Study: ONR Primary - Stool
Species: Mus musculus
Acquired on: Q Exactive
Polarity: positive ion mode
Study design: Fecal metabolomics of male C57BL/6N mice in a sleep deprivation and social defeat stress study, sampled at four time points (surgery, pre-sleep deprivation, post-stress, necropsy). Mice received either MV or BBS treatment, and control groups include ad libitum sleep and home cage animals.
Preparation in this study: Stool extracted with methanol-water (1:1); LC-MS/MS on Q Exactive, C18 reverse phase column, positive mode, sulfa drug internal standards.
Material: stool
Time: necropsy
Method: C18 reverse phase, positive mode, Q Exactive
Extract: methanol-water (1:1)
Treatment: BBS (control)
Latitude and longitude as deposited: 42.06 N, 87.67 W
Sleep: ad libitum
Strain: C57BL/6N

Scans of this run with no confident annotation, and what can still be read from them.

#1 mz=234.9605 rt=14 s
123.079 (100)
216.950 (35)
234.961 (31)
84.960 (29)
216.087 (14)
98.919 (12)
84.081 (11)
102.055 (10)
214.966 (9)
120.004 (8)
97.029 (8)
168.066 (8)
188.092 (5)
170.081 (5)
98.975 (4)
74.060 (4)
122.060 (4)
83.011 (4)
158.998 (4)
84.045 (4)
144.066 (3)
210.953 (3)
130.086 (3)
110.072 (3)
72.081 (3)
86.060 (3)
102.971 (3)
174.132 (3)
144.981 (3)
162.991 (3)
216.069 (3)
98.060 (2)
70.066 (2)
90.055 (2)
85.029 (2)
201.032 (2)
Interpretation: Likely inorganic or metal-containing ion. This scan alone may not settle the call.

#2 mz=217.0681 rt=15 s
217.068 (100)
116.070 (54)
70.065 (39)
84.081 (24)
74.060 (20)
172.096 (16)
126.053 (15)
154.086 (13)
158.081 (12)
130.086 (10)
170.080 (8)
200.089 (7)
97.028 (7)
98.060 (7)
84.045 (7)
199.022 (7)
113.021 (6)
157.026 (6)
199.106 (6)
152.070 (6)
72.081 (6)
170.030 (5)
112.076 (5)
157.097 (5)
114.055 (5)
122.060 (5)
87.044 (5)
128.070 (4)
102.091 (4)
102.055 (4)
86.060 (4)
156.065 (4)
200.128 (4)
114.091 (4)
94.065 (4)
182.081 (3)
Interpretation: Low-mass fragments fit 114.055 C5H8NO2+, 112.076 C6H10NO+, 98.060 C5H8NO+, 94.065 C6H8N+, 87.044 C4H7O2+, 86.060 C4H8NO+, 84.045 C4H6NO+, 74.060 C3H8NO+, 70.065 C4H8N+. Often a marker: 70.065 (proline immonium); isomers are possible. No formula scored well. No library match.

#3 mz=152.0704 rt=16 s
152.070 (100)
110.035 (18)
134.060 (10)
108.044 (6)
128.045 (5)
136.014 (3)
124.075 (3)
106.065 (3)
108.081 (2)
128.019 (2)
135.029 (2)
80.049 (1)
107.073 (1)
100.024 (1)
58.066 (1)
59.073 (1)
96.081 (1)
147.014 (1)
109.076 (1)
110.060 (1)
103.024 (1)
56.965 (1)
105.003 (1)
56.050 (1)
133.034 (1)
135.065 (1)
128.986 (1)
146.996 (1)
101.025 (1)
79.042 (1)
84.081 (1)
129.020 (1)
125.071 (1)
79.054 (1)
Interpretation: Tentative composition C8H10NO2+.
